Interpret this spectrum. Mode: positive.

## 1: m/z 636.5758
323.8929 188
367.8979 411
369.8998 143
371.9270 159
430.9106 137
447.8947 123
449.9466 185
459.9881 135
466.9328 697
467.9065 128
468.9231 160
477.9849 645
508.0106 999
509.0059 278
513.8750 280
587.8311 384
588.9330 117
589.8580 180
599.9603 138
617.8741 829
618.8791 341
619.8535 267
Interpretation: Reads as inorganic or metal-containing ion. (p = 0.65). Elutes at 5.3 min.

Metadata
Organism: Fungi
Instrument: amaZon X
Preparation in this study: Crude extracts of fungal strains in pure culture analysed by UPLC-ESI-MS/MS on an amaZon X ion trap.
Sample metadata: method: UPLC-ESI-MS/MS, amaZon X; material: crude extract of pure fungal culture; setting: root endosphere isolate
Title: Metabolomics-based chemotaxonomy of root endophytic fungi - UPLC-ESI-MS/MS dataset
Keywords: Endophytes, Fungi
MassIVE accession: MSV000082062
